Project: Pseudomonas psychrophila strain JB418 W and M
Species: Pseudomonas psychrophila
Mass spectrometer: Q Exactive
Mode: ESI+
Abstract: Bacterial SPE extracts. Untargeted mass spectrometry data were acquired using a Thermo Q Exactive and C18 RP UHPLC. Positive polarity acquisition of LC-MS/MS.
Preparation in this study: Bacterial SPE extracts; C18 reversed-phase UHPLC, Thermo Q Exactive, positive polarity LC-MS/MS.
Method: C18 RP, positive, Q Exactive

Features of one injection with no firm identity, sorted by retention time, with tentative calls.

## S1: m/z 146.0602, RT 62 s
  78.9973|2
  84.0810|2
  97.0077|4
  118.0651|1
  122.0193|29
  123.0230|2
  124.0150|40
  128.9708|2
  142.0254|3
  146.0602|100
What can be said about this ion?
Composition C9H8NO+; not identified further.

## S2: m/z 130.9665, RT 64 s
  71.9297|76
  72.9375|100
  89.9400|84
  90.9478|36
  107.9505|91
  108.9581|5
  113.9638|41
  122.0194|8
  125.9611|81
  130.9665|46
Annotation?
Reads as inorganic or metal-containing ion. Confidence 0.80.

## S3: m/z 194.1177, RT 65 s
  58.0657|21 (C3H8N+)
  70.0654|3 (C4H8N+)
  84.9598|7
  98.0604|2
  107.0500|2
  135.0442|65 (C8H7O2+ loss of C3H9N)
  136.0473|3
  194.1178|100 (C11H16NO2+ (precursor))
Which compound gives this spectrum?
[M]+ of C11H16NO2; best candidate, uncertain: (4-carboxyphenyl)methyl-trimethylazanium, C[N+](C)(C)Cc1ccc(C(=O)O)cc1. Confidence 0.57.
Chance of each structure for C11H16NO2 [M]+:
(4-carboxyphenyl)methyl-trimethylazanium, C[N+](C)(C)Cc1ccc(C(=O)O)cc1 0.57
(3-carboxyphenyl)methyl-trimethylazanium, C[N+](C)(C)Cc1cccc(C(=O)O)c1 0.06
not listed 0.37

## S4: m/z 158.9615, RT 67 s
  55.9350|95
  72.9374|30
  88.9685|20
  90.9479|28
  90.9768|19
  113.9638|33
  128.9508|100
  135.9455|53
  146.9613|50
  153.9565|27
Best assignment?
Reads as inorganic or metal-containing ion. Confidence 0.80.

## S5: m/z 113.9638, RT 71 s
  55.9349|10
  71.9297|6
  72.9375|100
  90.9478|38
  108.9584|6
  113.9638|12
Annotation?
Reads as inorganic or metal-containing ion. Confidence 0.80.

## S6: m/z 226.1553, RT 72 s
  70.0656|13 (C4H8N+)
  84.0810|15 (C5H10N+)
  90.9767|61
  100.1122|9 (C6H14N+)
  125.0711|15 (C6H9N2O+)
  129.1026|11 (C6H13N2O+ loss of C5H7NO)
  203.9392|8
  209.1286|100 (C11H17N2O2+ loss of NH3)
  210.1323|7
  226.1553|58 (C11H20N3O2+ (precursor))
What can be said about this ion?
Likely formula C11H19N3O2 ([M+H]+, ion C11H20N3O2+). Confidence 0.87.
Chance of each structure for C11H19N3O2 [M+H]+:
NCCCCC1NC(=O)C2CCCN2C1=O 0.19
not listed 0.81

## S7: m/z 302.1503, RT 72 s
  70.0655|100 (C4H8N+)
  72.0813|4
  84.0810|29 (C5H10N+)
  115.0869|13 (C5H11N2O+)
  129.1025|9 (C6H13N2O+)
  170.0601|4
  173.0923|19 (C7H13N2O3+)
  188.0708|17 (C11H10NO2+)
  205.0977|5 (C11H13N2O2+ loss of C5H7NO)
  302.1513|20 (C16H20N3O3+ (precursor))
What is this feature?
[M+H]+ of C16H19N3O3; a weak lead is prolyltryptophan, O=C(O)C(Cc1c[nH]c2ccccc12)NC(=O)C1CCCN1 or something close to it. Confidence 0.67.
Chance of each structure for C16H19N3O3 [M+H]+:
prolyltryptophan, O=C(O)C(Cc1c[nH]c2ccccc12)NC(=O)C1CCCN1 0.67
not listed 0.33

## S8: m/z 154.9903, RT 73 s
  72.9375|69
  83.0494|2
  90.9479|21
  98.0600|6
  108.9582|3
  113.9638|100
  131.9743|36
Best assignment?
Reads as inorganic or metal-containing ion. Confidence 0.80.

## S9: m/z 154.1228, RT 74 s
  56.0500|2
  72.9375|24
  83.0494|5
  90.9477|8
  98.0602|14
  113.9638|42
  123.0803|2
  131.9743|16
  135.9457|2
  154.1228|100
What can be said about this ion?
Composition C9H16NO+; not identified further.

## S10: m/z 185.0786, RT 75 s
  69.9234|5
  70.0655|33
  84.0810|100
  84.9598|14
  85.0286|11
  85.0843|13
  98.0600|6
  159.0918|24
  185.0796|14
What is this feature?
Not annotated.

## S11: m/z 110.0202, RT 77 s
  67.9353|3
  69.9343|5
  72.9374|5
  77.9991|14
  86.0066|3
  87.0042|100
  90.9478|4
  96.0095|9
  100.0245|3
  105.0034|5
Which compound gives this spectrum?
Likely magnesium adduct ion: MgC2H4N3O+. Confidence 0.92.

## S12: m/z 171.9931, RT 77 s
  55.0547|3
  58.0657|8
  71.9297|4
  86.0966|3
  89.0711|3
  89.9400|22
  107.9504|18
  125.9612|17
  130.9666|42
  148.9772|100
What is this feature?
Reads as inorganic or metal-containing ion. Confidence 0.80.

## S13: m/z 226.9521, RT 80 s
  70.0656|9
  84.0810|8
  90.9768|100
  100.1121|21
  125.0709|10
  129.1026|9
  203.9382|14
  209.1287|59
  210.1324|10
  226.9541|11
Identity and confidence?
Likely salt cluster ion: C3H3O6Na4+. Confidence 0.94.

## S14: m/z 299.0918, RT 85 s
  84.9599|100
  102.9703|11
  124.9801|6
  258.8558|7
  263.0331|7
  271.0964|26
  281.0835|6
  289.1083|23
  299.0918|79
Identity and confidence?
Likely calcium adduct ion: CaC11H19N2O5+. Confidence 0.66.

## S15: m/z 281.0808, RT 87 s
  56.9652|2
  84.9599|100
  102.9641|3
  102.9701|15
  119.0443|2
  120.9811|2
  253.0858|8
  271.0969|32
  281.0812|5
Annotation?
Likely calcium adduct ion: CaC11H17N2O4+. Confidence 0.61.

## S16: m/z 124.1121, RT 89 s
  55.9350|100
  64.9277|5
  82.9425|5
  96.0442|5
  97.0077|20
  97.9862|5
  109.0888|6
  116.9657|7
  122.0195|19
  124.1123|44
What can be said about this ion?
Ion formula probably C8H14N+. May be an in-source fragment.

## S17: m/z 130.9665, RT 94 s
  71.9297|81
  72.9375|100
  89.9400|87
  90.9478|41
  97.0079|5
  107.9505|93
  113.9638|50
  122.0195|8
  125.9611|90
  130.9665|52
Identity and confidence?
Reads as inorganic or metal-containing ion. Confidence 0.80.

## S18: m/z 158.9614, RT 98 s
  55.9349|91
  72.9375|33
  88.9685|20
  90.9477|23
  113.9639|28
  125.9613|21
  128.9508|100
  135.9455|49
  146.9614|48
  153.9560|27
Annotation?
Reads as inorganic or metal-containing ion. Confidence 0.80.

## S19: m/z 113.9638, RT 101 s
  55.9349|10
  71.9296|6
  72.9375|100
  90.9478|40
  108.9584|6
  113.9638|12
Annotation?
Reads as inorganic or metal-containing ion. Confidence 0.80.

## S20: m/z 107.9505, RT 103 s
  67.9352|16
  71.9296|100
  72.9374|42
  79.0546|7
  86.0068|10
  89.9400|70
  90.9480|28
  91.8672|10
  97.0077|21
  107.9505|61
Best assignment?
Reads as inorganic or metal-containing ion. Confidence 0.80.

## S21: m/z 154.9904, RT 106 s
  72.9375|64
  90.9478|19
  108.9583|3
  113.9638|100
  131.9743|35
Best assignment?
Reads as inorganic or metal-containing ion. Confidence 0.80.

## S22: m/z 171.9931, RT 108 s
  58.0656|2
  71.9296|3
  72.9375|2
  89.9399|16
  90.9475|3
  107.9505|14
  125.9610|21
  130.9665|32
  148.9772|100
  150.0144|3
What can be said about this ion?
Reads as inorganic or metal-containing ion. Confidence 0.80.

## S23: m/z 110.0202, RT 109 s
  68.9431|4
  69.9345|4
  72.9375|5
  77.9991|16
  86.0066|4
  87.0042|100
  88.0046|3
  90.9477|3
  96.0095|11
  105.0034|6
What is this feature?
Likely magnesium adduct ion: MgC2H4N3O+. Confidence 0.92.

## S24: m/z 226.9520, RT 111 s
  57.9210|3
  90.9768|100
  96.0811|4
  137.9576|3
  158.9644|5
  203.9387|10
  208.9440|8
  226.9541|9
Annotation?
Reads as inorganic or metal-containing ion. Confidence 0.80.

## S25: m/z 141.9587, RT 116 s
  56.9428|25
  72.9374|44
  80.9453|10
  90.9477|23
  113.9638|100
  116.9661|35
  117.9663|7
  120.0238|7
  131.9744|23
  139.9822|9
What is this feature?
Reads as inorganic or metal-containing ion. Confidence 0.80.

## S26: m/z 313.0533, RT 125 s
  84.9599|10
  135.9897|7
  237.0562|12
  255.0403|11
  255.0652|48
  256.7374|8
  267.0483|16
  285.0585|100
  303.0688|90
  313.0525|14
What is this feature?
Neutral losses: CO to 285.0585, CH2O2 to 267.0483.

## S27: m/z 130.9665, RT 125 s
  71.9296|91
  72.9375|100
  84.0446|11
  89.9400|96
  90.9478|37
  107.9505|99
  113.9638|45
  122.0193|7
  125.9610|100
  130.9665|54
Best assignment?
Reads as inorganic or metal-containing ion. Confidence 0.80.

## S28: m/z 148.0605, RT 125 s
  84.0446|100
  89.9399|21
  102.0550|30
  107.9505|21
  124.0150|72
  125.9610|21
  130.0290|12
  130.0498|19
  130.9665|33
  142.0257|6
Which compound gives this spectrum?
[M+H]+ of C5H9NO4; a weak lead is glutamic acid, NC(CCC(=O)O)C(=O)O or something close to it.

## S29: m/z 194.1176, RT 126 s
  58.0657|19 (C3H8N+)
  84.9599|6
  107.0488|4 (C7H7O+ loss of C4H9NO)
  135.0441|59 (C8H7O2+ loss of C3H9N)
  194.1177|100 (C11H16NO2+ (precursor))
Annotation?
[M]+ of C11H16NO2; best candidate, uncertain: (4-carboxyphenyl)methyl-trimethylazanium, C[N+](C)(C)Cc1ccc(C(=O)O)cc1. Confidence 0.58.
Chance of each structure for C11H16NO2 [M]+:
(4-carboxyphenyl)methyl-trimethylazanium, C[N+](C)(C)Cc1ccc(C(=O)O)cc1 0.58
(3-carboxyphenyl)methyl-trimethylazanium, C[N+](C)(C)Cc1cccc(C(=O)O)c1 0.06
not listed 0.36

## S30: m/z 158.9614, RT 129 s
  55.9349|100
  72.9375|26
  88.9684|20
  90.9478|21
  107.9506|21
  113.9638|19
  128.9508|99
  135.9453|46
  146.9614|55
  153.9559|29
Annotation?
Reads as inorganic or metal-containing ion. Confidence 0.80.

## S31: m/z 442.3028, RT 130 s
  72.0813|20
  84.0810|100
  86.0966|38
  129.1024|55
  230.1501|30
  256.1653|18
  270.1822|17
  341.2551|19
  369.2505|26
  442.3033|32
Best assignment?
Low-mass fragments fit 129.1024 C6H13N2O+, 86.0966 C5H12N+, 84.0810 C5H10N+, 72.0813 C4H10N+. Possible markers: 86.0966 (leucine or isoleucine immonium), 84.0810 (lysine or pipecolate immonium). Candidate ion formulas, none certain: C21H40N5O5+ (100% of fragment height).

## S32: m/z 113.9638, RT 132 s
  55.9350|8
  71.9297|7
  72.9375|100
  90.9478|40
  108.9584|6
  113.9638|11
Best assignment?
Reads as inorganic or metal-containing ion. Confidence 0.80.

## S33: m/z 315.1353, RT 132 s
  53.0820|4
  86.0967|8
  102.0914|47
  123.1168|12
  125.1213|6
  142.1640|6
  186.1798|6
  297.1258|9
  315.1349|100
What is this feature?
Neutral losses: H2O to 297.1258. Low-mass fragments fit 123.1168 C9H15+, 102.0914 C5H12NO+, 86.0967 C5H12N+. Possible markers: 86.0967 (leucine or isoleucine immonium). Candidate ion formulas, none certain: C17H19N2O4+ (52% of fragment height).

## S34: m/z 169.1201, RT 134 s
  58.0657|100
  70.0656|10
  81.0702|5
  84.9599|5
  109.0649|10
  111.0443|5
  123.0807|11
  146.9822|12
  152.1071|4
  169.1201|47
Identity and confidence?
Low-mass fragments fit 123.0807 C8H11O+, 109.0649 C7H9O+.
